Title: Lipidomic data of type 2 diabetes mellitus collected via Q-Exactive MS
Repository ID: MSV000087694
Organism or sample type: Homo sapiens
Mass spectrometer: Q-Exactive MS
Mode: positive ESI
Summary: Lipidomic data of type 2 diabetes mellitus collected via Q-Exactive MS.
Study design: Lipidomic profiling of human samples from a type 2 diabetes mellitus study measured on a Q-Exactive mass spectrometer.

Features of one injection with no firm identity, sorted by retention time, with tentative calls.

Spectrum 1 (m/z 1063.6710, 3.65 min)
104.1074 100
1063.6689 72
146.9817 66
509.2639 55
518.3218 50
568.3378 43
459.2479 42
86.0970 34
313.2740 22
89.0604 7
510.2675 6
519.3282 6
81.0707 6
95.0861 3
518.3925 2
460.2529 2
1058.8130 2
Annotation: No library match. No confident formula. Low-mass fragments fit 104.1074 C5H14NO+, 89.0604 C4H9O2+, 86.0970 C5H12N+, 81.0707 C6H9+.

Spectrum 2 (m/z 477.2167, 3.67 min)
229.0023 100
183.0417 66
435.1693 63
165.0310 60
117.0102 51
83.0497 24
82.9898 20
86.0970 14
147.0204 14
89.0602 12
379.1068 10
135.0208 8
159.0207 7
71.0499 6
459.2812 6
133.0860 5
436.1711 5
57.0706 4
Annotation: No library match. No confident formula. Low-mass fragments fit 133.0860 C6H13O3+, 89.0602 C4H9O2+, 86.0970 C5H12N+, 83.0497 C5H7O+, 71.0499 C4H7O+.

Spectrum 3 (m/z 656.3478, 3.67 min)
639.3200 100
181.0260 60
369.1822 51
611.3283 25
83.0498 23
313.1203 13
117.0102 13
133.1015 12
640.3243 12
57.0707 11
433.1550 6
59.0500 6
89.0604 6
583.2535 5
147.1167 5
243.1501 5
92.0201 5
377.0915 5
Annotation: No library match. No confident formula. Precursor loses CH3NO to 611.3283. Low-mass fragments fit 133.1015 C10H13+, 89.0604 C4H9O2+, 83.0498 C5H7O+.

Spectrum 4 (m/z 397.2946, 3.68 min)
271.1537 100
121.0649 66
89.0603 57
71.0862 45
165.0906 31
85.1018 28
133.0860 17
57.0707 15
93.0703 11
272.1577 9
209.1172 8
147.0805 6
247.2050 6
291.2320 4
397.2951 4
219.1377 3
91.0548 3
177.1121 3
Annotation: Ion formula C23H41O5+; adduct and structure open. Estimated probability 1.00.
Annotated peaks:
  397.2951 C23H41O5+ (precursor)
  209.1172 C12H17O3+
  147.0805 C10H11O+
  121.0649 C8H9O+
  93.0703 C7H9+
  85.1018 C6H13+
  71.0862 C5H11+
  57.0707 C4H9+

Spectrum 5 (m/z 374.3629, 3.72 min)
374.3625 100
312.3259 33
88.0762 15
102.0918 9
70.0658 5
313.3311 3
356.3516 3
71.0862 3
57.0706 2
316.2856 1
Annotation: Ion formula C22H48NO3+; adduct and structure open.

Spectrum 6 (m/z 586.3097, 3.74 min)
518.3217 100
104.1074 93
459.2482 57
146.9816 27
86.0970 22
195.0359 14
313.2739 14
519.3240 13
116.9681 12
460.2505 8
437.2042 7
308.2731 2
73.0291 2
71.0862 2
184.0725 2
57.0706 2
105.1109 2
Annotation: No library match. No confident formula. Low-mass fragments fit 104.1074 C5H14NO+, 86.0970 C5H12N+.

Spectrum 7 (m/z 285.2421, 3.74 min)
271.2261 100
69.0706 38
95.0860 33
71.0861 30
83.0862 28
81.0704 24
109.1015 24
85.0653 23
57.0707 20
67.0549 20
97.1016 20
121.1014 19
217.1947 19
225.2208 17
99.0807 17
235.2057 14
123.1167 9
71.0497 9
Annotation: Likely formula C17H32O3 ([M+H]+, ion C17H33O3+). Estimated probability 0.90.
Possible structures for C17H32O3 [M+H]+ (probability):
  methyl 12-oxohexadecanoate, CCCCC(=O)CCCCCCCCCCC(=O)OC (0.10)
  methyl 11-oxohexadecanoate, CCCCCC(=O)CCCCCCCCCC(=O)OC (0.03)
  not listed (0.87)
Annotated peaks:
  235.2057 C16H27O+
  123.1167 C9H15+
  121.1014 C9H13+
  109.1015 C8H13+
  99.0807 C6H11O+
  97.1016 C7H13+
  95.0860 C7H11+
  85.0653 C5H9O+
  83.0862 C6H11+
  81.0704 C6H9+
  71.0861 C5H11+
  71.0497 C4H7O+
  69.0706 C5H9+
  67.0549 C5H7+
  57.0707 C4H9+

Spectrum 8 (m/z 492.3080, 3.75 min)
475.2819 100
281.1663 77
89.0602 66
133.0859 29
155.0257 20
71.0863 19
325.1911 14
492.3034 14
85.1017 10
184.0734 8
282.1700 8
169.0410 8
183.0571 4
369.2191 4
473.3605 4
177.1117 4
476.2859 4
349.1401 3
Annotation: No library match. No confident formula. Precursor loses NH3 to 475.2819. Low-mass fragments fit 133.0859 C6H13O3+, 89.0602 C4H9O2+, 85.1017 C6H13+, 71.0863 C5H11+.

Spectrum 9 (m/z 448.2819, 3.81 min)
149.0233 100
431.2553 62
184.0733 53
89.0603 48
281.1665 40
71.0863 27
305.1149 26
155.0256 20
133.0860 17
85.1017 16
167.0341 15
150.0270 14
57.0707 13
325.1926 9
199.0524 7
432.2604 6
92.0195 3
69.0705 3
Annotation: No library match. No confident formula. Low-mass fragments fit 133.0860 C6H13O3+, 89.0603 C4H9O2+, 85.1017 C6H13+, 71.0863 C5H11+.

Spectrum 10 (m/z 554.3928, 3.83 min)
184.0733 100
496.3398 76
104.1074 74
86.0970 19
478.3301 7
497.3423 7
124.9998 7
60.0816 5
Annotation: Likely formula C26H53N2O7P ([M+NH4]+, ion C26H57N3O7P+). Estimated probability 0.72.
Annotated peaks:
  478.3301 C24H49NO6P+
  124.9998 C2H6O4P+
  104.1074 C5H14NO+
  86.0970 C5H12N+
  60.0816 C3H10N+

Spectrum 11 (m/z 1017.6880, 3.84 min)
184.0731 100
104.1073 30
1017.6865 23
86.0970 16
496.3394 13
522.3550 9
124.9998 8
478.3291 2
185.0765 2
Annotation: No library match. No confident formula. Low-mass fragments fit 104.1073 C5H14NO+, 86.0970 C5H12N+.

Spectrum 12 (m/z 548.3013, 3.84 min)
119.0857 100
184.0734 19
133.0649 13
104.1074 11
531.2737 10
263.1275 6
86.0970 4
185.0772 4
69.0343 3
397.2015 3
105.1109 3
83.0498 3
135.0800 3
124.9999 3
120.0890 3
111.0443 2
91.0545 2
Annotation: Ion formula probably C33H42NO6+. Estimated probability 0.57.
Annotated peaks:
  184.0734 C9H12O4+•
  133.0649 C9H9O+
  119.0857 C9H11+

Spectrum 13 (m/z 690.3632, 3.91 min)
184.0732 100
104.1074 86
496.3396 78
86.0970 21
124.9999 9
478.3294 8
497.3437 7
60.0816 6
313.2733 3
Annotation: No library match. No confident formula. Low-mass fragments fit 104.1074 C5H14NO+, 86.0970 C5H12N+.

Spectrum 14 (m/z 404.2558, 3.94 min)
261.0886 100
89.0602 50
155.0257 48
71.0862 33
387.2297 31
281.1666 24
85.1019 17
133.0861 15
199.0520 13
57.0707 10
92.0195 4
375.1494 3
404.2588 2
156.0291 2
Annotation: Likely formula C21H35ClO4 ([M+NH4]+, ion C21H39ClNO4+). Estimated probability 0.96.
Possible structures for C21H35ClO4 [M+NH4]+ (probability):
  2-[2-[2-(2-chloro-4-nonylphenoxy)ethoxy]ethoxy]ethanol, CCCCCCCCCc1ccc(OCCOCCOCCO)c(Cl)c1 (0.08)
  CCCCCCC(C)(C)c1ccc(OCCOCCOCCO)c(Cl)c1 (in silico) (0.08)
  not listed (0.84)
Annotated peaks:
  404.2588 C21H39ClNO4+ (precursor)
  387.2297 C21H36ClO4+
  199.0520 C10H12ClO2+
  155.0257 C8H8ClO+
  85.1019 C6H13+
  71.0862 C5H11+
  57.0707 C4H9+

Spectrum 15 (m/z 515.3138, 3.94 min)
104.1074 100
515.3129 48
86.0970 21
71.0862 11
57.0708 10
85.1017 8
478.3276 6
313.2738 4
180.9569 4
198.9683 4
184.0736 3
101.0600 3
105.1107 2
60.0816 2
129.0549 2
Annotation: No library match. No confident formula. Low-mass fragments fit 104.1074 C5H14NO+, 86.0970 C5H12N+, 85.1017 C6H13+, 71.0862 C5H11+.

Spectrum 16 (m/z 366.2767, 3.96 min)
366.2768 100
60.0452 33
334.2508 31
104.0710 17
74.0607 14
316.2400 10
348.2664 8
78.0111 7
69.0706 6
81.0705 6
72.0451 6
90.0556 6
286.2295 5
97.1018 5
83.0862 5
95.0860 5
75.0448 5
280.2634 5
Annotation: Ion formula probably C19H41ClNO3+. Estimated probability 0.72.
Annotated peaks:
  366.2768 C19H41ClNO3+ (precursor)
  334.2508 C18H37ClNO2+
  104.0710 C4H10NO2+
  97.1018 C7H13+
  95.0860 C7H11+
  90.0556 C3H8NO2+
  83.0862 C6H11+
  81.0705 C6H9+
  78.0111 C2H5ClN+
  75.0448 C3H7O2+
  74.0607 C3H8NO+
  72.0451 C3H6NO+
  69.0706 C5H9+
  60.0452 C2H6NO+

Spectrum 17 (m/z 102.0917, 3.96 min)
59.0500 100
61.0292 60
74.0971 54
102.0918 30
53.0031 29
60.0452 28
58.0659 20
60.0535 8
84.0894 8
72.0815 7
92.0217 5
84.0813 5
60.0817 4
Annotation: Ion formula probably C5H12NO+. Estimated probability 0.90.
Annotated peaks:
  102.0918 C5H12NO+ (precursor)
  84.0813 C5H10N+
  74.0971 C4H12N+
  72.0815 C4H10N+
  60.0452 C2H6NO+
  59.0500 C3H7O+
  58.0659 C3H8N+

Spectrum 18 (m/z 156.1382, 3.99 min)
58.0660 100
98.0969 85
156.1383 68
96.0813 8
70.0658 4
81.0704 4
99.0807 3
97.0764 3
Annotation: Tentatively Triacetonamine, CC1(C)CC(=O)CC(C)(C)N1 (C9H17NO, [M+H]+). Estimated probability 0.66.
Possible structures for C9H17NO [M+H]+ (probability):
  Triacetonamine, CC1(C)CC(=O)CC(C)(C)N1 (0.66)
  not listed (0.34)
Annotated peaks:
  156.1383 C9H18NO+ (precursor)
  98.0969 C6H12N+
  96.0813 C6H10N+
  81.0704 C6H9+
  70.0658 C4H8N+
  58.0660 C3H8N+

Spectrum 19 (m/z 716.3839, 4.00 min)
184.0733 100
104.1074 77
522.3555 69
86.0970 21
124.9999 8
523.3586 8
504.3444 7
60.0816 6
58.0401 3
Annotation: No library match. No confident formula. Low-mass fragments fit 104.1074 C5H14NO+, 86.0970 C5H12N+.

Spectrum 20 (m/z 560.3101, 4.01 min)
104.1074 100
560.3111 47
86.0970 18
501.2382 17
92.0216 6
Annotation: Likely the lipid LPC 18:1 (C26H52NO7P, [M+K]+). Estimated probability 0.89.
Annotated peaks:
  560.3111 C26H52KNO7P+ (precursor)
  501.2382 C23H43KO7P+
  104.1074 C5H14NO+
  86.0970 C5H12N+

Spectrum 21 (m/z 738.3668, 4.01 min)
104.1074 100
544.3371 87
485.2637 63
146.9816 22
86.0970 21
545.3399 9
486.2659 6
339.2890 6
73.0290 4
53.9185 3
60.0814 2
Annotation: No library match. No confident formula. Low-mass fragments fit 104.1074 C5H14NO+, 86.0970 C5H12N+.

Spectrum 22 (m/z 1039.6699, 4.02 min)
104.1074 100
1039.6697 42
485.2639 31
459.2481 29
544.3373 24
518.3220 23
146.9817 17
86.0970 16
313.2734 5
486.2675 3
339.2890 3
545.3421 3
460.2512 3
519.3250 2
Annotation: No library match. No confident formula. Low-mass fragments fit 104.1074 C5H14NO+, 86.0970 C5H12N+.

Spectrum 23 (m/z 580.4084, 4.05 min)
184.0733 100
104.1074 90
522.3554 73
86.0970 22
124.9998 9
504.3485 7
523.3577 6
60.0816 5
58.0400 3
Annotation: Ion formula probably C28H59N3O7P+. Class: Glycerophospholipids. Estimated probability 0.74.
Annotated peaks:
  184.0733 C5H15NO4P+
  124.9998 C2H6O4P+
  104.1074 C5H14NO+
  86.0970 C5H12N+
  60.0816 C3H10N+

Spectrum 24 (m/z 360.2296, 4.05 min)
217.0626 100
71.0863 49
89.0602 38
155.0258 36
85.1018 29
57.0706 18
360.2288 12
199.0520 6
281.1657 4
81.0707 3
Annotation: Likely formula C19H31ClO3 ([M+NH4]+, ion C19H35ClNO3+). Estimated probability 0.78.
Annotated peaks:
  360.2288 C19H35ClNO3+ (precursor)
  217.0626 C10H14ClO3+
  155.0258 C8H8ClO+
  85.1018 C6H13+
  71.0863 C5H11+
  57.0706 C4H9+

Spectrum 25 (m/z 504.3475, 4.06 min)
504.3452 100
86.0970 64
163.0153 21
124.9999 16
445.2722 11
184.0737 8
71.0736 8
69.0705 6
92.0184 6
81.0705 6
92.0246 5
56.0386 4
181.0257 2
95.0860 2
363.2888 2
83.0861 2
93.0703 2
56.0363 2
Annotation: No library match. No confident formula. Low-mass fragments fit 92.0246 C4H2N3+, 86.0970 C5H12N+, 81.0705 C6H9+, 69.0705 C5H9+.
